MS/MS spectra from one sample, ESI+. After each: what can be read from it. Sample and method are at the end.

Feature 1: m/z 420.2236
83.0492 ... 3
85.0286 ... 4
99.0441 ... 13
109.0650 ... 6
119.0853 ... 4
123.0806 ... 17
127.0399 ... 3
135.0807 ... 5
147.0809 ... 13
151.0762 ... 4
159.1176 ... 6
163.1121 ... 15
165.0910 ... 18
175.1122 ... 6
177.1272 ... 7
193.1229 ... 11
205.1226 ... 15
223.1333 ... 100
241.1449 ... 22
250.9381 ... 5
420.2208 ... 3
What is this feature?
Ion C19H34NO9+, likely [M+NH4]+ of C19H30O9; structure open. (p = 0.90). Retention 45 s.
Assigned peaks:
- 420.2208 C19H34NO9+ precursor
- 241.1449 C13H21O4+
- 223.1333 C13H19O3+
- 205.1226 C13H17O2+
- 193.1229 C12H17O2+
- 177.1272 C12H17O+
- 175.1122 C12H15O+
- 165.0910 C10H13O2+
- 163.1121 C11H15O+
- 159.1176 C12H15+
- 151.0762 C9H11O2+
- 147.0809 C10H11O+
- 135.0807 C9H11O+
- 119.0853 C9H11+
- 109.0650 C7H9O+
- 99.0441 C5H7O2+

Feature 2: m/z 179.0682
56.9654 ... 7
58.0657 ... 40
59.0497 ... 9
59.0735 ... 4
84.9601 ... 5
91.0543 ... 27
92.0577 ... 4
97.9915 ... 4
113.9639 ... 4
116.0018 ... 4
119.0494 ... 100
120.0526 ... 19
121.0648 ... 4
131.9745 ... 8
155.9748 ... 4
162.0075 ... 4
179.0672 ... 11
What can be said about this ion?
Tentative composition C8H12NaO3+. This ion alone may not settle the call. (p = 0.88). Retention 73 s.
Assigned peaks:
- 179.0672 C8H12NaO3+ precursor
- 121.0648 C8H9O+ loss of H3NaO2
- 119.0494 C8H7O+ loss of H5NaO2
- 91.0543 C7H7+ loss of CH5NaO3
- 59.0497 C3H7O+

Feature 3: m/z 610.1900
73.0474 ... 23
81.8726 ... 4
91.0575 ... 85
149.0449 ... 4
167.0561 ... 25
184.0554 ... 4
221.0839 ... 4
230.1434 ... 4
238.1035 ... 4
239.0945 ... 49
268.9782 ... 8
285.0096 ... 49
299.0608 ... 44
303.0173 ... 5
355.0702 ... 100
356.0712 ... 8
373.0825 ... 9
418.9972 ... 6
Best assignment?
Reads as siloxane background ion. (p = 0.95). Retention 81 s.

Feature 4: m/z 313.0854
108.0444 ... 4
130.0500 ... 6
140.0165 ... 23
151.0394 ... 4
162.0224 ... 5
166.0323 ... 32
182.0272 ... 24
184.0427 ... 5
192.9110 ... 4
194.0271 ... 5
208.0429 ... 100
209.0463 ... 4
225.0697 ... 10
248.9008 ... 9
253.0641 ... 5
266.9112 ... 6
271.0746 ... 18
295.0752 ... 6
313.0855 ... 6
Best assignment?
Likely Acetaminophen mercapturate, CC(=O)Nc1ccc(O)c(SCC(NC(C)=O)C(=O)O)c1 (C13H16N2O5S, [M+H]+). Likely class: Carboxylic acids and derivatives. (p = 0.74). Retention 97 s.
Assigned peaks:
- 313.0855 C13H17N2O5S+ precursor
- 295.0752 C13H15N2O4S+ loss of H2O
- 271.0746 C11H15N2O4S+ loss of C2H2O
- 253.0641 C11H13N2O3S+ loss of C2H4O2
- 225.0697 C10H13N2O2S+ loss of C3H4O3
- 208.0429 C10H10NO2S+
- 194.0271 C9H8NO2S+
- 184.0427 C8H10NO2S+ (*Sc1cc(NC(C)=O)ccc1O)
- 182.0272 C8H8NO2S+ (*Sc1cc(NC(C)=O)ccc1O)
- 166.0323 C8H8NOS+
- 162.0224 C5H8NO3S+ (*SCC(NC(C)=O)C(=O)O)
- 151.0394 C8H7O3+
- 140.0165 C6H6NOS+
- 130.0500 C5H8NO3+ (*CC(NC(C)=O)C(=O)O)
Candidates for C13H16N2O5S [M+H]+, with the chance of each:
- Acetaminophen mercapturate, CC(=O)Nc1ccc(O)c(SCC(NC(C)=O)C(=O)O)c1 (74%)
- something else (26%)

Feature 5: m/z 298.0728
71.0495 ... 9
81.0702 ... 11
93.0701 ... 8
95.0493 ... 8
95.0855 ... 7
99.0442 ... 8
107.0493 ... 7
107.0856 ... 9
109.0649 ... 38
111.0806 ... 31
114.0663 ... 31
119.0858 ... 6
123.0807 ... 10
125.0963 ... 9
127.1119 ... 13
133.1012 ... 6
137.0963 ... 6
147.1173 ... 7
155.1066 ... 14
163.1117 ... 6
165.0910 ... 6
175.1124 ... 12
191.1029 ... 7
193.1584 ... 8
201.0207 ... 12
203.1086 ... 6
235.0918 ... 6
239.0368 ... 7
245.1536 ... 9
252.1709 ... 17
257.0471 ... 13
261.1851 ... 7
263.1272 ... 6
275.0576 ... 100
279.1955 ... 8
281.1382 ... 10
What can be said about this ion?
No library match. Formula: undetermined. Low-mass fragments fit 119.0858 C9H11+, 107.0856 C8H11+, 95.0855 C7H11+, 93.0701 C7H9+, 81.0702 C6H9+, 71.0495 C4H7O+. Retention 192 s.

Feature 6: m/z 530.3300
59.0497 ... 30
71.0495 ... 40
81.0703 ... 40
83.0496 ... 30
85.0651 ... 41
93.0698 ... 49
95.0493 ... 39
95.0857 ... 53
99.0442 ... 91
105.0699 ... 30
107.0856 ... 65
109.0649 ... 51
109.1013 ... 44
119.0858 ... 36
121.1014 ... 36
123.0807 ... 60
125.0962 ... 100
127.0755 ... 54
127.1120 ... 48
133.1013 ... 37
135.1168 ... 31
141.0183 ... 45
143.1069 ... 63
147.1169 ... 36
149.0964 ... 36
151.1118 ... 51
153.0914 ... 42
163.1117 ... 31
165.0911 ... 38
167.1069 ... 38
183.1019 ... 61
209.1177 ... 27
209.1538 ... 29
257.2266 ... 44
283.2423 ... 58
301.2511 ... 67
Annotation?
Ion C27H48NO9+, likely [M+NH4]+ of C27H44O9; structure open. Likely class: Steroids and steroid derivatives. This scan alone may not settle the call. (p = 0.83). Retention 232 s.
Assigned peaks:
- 301.2511 C21H33O+
- 283.2423 C21H31+
- 257.2266 C19H29+
- 209.1538 C13H21O2+
- 209.1177 C12H17O3+
- 183.1019 C10H15O3+
- 167.1069 C10H15O2+
- 165.0911 C10H13O2+
- 163.1117 C11H15O+
- 153.0914 C9H13O2+
- 151.1118 C10H15O+
- 149.0964 C10H13O+
- 147.1169 C11H15+
- 143.1069 C8H15O2+
- 141.0183 C6H5O4+
- 135.1168 C10H15+
- 127.1120 C8H15O+
- 127.0755 C7H11O2+
- 119.0858 C9H11+
- 109.1013 C8H13+
- 109.0649 C7H9O+
- 107.0856 C8H11+
- 105.0699 C8H9+
- 99.0442 C5H7O2+
- 95.0857 C7H11+
- 95.0493 C6H7O+
- 93.0698 C7H9+
- 85.0651 C5H9O+
- 83.0496 C5H7O+
- 81.0703 C6H9+
- 71.0495 C4H7O+
- 59.0497 C3H7O+
Candidates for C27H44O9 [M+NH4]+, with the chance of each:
- Pregnanetriol 3a-O-b-glucuronide, CC(O)C1(O)CCC2C3CCC4CC(OC5OC(C(=O)O)C(O)C(O)C5O)CCC4(C)C3CCC21C (30%)
- CC(O)C1CCC2C3CC(OC4OC(C(=O)O)C(O)C(O)C4O)C4CC(O)CCC4(C)C3CCC12C (6%)
- CC(O)C1CCC2C3CC(O)C4CC(OC5OC(C(=O)O)C(O)C(O)C5O)CCC4(C)C3CCC12C (4%)
- CC12CCC(O)CC1CCC1C2CCC2(C)C(C(CO)OC3OC(C(=O)O)C(O)C(O)C3O)CCC12 (3%)
- something else (57%)

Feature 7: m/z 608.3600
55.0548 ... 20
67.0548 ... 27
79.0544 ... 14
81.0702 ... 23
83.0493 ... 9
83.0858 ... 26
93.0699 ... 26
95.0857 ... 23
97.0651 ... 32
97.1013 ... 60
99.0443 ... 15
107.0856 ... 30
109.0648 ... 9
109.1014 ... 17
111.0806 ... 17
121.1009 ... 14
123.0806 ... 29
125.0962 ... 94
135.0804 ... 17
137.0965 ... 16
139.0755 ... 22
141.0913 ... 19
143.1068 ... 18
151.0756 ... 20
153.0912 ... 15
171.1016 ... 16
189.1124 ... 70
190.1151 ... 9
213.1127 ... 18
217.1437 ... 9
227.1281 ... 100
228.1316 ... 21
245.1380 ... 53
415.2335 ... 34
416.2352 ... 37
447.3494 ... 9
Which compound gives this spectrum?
Tentative composition C29H54NO12+. Retention 258 s.
Assigned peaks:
- 447.3494 C28H47O4+
- 415.2335 C21H35O8+
- 245.1380 C12H21O5+
- 227.1281 C12H19O4+
- 217.1437 C11H21O4+
- 213.1127 C11H17O4+
- 189.1124 C9H17O4+
- 171.1016 C9H15O3+
- 153.0912 C9H13O2+
- 151.0756 C9H11O2+
- 143.1068 C8H15O2+
- 141.0913 C8H13O2+
- 139.0755 C8H11O2+
- 137.0965 C9H13O+
- 135.0804 C9H11O+
- 111.0806 C7H11O+
- 109.1014 C8H13+
- 109.0648 C7H9O+
- 107.0856 C8H11+
- 99.0443 C5H7O2+
- 97.1013 C7H13+
- 97.0651 C6H9O+
- 95.0857 C7H11+
- 93.0699 C7H9+
- 83.0858 C6H11+
- 83.0493 C5H7O+
- 81.0702 C6H9+
- 79.0544 C6H7+
- 67.0548 C5H7+
- 55.0548 C4H7+

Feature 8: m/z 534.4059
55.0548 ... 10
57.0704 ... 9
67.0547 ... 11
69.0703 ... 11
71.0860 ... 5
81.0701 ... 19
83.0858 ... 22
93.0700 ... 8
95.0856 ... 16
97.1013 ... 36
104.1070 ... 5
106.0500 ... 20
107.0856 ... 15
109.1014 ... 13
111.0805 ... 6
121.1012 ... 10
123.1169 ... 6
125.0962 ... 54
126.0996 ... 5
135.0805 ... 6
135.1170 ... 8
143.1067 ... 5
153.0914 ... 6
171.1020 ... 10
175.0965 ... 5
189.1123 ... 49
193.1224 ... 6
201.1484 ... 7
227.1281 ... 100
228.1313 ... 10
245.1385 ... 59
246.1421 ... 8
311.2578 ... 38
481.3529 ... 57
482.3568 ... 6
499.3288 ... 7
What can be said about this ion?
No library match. Formula: undetermined. Low-mass fragments fit 135.1170 C10H15+, 123.1169 C9H15+, 109.1014 C8H13+, 107.0856 C8H11+, 106.0500 C3H8NO3+, 104.1070 C5H14NO+, 97.1013 C7H13+, 95.0856 C7H11+, 93.0700 C7H9+, 83.0858 C6H11+, 81.0701 C6H9+, 71.0860 C5H11+, 69.0703 C5H9+, 67.0547 C5H7+, 57.0704 C4H9+, 55.0548 C4H7+. Retention 319 s.

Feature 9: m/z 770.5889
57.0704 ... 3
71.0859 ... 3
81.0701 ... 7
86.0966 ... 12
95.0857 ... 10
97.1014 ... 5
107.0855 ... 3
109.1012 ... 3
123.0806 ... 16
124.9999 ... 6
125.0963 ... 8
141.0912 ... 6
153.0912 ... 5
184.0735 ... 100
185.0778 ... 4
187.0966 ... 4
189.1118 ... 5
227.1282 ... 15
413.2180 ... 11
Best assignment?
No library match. Formula: undetermined. Low-mass fragments fit 97.1014 C7H13+, 95.0857 C7H11+, 86.0966 C5H12N+, 81.0701 C6H9+. Retention 402 s.

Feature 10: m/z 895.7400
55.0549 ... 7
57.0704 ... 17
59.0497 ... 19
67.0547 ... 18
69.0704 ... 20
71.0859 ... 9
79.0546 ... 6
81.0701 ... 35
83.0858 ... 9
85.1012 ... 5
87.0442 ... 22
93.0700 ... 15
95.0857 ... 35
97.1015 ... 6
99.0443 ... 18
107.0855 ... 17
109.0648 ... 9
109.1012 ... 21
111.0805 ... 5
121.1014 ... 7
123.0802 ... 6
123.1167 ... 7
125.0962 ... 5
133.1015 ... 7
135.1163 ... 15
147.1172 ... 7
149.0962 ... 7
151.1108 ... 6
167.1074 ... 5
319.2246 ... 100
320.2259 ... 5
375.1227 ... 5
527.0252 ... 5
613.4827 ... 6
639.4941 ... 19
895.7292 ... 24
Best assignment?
Tentative composition C55H100NaO7+. Retention 405 s.
Assigned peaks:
- 895.7292 C55H100NaO7+ precursor
- 639.4941 C39H68NaO5+
- 319.2246 C18H32NaO3+
- 167.1074 C10H15O2+
- 149.0962 C10H13O+
- 147.1172 C11H15+
- 135.1163 C10H15+
- 123.1167 C9H15+
- 111.0805 C7H11O+
- 109.1012 C8H13+
- 109.0648 C7H9O+
- 107.0855 C8H11+
- 99.0443 C5H7O2+
- 97.1015 C7H13+
- 95.0857 C7H11+
- 93.0700 C7H9+
- 87.0442 C4H7O2+
- 85.1012 C6H13+
- 83.0858 C6H11+
- 81.0701 C6H9+
- 79.0546 C6H7+
- 71.0859 C5H11+
- 69.0704 C5H9+
- 67.0547 C5H7+
- 59.0497 C3H7O+
- 57.0704 C4H9+
- 55.0549 C4H7+

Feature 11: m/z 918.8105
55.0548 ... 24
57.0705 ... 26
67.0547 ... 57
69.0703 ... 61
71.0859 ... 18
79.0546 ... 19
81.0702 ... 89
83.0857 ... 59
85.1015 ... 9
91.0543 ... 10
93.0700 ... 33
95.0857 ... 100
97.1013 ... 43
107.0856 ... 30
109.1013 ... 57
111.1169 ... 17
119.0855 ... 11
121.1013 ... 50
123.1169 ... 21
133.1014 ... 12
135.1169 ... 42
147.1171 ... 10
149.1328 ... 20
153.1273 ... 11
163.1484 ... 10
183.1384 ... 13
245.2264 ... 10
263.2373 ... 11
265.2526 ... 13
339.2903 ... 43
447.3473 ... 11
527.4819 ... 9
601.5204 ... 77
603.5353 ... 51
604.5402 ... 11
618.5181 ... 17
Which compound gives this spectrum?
Tentative composition C57H108NO7+. Retention 421 s.
Assigned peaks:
- 603.5353 C39H71O4+
- 601.5204 C39H69O4+
- 527.4819 C36H63O2+
- 447.3473 C28H47O4+
- 339.2903 C21H39O3+
- 265.2526 C18H33O+
- 263.2373 C18H31O+
- 245.2264 C18H29+
- 183.1384 C11H19O2+
- 163.1484 C12H19+
- 153.1273 C10H17O+
- 149.1328 C11H17+
- 147.1171 C11H15+
- 135.1169 C10H15+
- 123.1169 C9H15+
- 119.0855 C9H11+
- 111.1169 C8H15+
- 109.1013 C8H13+
- 107.0856 C8H11+
- 97.1013 C7H13+
- 95.0857 C7H11+
- 93.0700 C7H9+
- 91.0543 C7H7+
- 85.1015 C6H13+
- 83.0857 C6H11+
- 81.0702 C6H9+
- 79.0546 C6H7+
- 71.0859 C5H11+
- 69.0703 C5H9+
- 67.0547 C5H7+
- 57.0705 C4H9+
- 55.0548 C4H7+

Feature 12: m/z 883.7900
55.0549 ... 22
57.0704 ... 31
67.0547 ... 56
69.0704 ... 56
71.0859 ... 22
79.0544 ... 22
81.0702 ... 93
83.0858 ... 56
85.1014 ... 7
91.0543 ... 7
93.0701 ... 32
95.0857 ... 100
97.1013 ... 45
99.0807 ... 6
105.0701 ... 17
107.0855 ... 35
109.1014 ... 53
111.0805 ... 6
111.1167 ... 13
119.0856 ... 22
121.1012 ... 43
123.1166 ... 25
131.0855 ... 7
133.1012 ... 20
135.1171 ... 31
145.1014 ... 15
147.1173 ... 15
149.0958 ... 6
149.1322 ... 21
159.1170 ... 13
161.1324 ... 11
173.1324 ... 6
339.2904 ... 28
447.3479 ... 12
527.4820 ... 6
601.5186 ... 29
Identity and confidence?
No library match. Formula: undetermined. Low-mass fragments fit 173.1324 C13H17+, 161.1324 C12H17+, 159.1170 C12H15+, 149.1322 C11H17+, 147.1173 C11H15+, 145.1014 C11H13+, 135.1171 C10H15+, 131.0855 C10H11+, 123.1166 C9H15+, 119.0856 C9H11+, 111.1167 C8H15+, 109.1014 C8H13+, 107.0855 C8H11+, 105.0701 C8H9+, 97.1013 C7H13+, 95.0857 C7H11+, 93.0701 C7H9+, 91.0543 C7H7+, 85.1014 C6H13+, 83.0858 C6H11+, 81.0702 C6H9+, 79.0544 C6H7+, 71.0859 C5H11+, 69.0704 C5H9+, 67.0547 C5H7+, 57.0704 C4H9+, 55.0549 C4H7+. Retention 424 s.

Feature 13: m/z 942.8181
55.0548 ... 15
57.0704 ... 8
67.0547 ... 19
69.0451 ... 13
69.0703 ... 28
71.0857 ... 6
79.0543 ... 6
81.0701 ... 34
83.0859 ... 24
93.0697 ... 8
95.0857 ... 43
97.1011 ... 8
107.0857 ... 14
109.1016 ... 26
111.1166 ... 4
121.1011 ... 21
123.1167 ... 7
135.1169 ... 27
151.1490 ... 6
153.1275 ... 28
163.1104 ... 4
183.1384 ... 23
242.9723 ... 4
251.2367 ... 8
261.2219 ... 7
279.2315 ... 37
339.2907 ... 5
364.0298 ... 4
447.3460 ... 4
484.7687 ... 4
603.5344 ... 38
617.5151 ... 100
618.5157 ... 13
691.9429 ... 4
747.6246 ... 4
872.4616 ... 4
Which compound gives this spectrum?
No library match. Formula: undetermined. Low-mass fragments fit 151.1490 C11H19+, 135.1169 C10H15+, 123.1167 C9H15+, 109.1016 C8H13+, 107.0857 C8H11+, 97.1011 C7H13+, 95.0857 C7H11+, 93.0697 C7H9+, 83.0859 C6H11+, 81.0701 C6H9+, 79.0543 C6H7+, 71.0857 C5H11+, 69.0703 C5H9+, 69.0451 C3H5N2+, 67.0547 C5H7+, 57.0704 C4H9+, 55.0548 C4H7+. Retention 450 s.

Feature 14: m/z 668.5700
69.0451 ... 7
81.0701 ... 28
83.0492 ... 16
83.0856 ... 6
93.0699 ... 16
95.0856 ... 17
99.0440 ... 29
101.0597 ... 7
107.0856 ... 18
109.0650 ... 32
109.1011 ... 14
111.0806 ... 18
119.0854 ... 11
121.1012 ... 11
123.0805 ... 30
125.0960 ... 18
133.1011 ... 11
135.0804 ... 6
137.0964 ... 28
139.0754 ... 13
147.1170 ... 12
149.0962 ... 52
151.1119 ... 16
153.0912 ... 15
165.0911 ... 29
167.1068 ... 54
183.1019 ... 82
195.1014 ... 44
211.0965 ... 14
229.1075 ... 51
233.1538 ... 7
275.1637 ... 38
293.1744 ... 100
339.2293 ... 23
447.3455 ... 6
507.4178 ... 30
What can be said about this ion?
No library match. Formula candidates: C35H79N3O6P+, score 0.09. Low-mass fragments fit 147.1170 C11H15+, 119.0854 C9H11+, 109.1011 C8H13+, 107.0856 C8H11+, 95.0856 C7H11+, 93.0699 C7H9+, 83.0856 C6H11+, 81.0701 C6H9+, 69.0451 C3H5N2+. Retention 453 s.

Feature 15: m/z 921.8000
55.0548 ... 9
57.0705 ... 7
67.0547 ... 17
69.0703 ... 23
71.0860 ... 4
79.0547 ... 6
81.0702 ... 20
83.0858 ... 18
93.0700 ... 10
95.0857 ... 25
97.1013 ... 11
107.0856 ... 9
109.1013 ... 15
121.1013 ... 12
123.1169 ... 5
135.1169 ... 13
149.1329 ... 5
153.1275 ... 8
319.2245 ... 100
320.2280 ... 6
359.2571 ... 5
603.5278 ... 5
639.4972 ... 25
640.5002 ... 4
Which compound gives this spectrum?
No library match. Formula: undetermined. Low-mass fragments fit 149.1329 C11H17+, 135.1169 C10H15+, 109.1013 C8H13+, 107.0856 C8H11+, 97.1013 C7H13+, 95.0857 C7H11+, 93.0700 C7H9+, 83.0858 C6H11+, 81.0702 C6H9+, 79.0547 C6H7+, 69.0703 C5H9+, 67.0547 C5H7+, 57.0705 C4H9+, 55.0548 C4H7+. Retention 455 s.

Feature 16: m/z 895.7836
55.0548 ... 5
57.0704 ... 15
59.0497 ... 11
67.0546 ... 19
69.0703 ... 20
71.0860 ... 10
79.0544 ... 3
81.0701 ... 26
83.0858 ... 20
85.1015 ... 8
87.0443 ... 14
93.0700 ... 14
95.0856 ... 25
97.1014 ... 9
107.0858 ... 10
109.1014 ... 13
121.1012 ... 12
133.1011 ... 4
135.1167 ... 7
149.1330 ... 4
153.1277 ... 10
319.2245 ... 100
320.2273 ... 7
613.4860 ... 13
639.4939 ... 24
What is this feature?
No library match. Formula: undetermined. Low-mass fragments fit 135.1167 C10H15+, 109.1014 C8H13+, 107.0858 C8H11+, 97.1014 C7H13+, 95.0856 C7H11+, 93.0700 C7H9+, 87.0443 C4H7O2+, 85.1015 C6H13+, 83.0858 C6H11+, 81.0701 C6H9+, 71.0860 C5H11+, 69.0703 C5H9+, 67.0546 C5H7+, 59.0497 C3H7O+, 57.0704 C4H9+. Retention 455 s.

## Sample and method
Sample origin: Homo sapiens
Mass spectrometer: Q Exactive
Material: vagina
Method: C18 positive ESI, Q Exactive
Extract: ethanol-water (9:1)
Clinical group: healthy
Project: Amerindians UrbanizationGradient
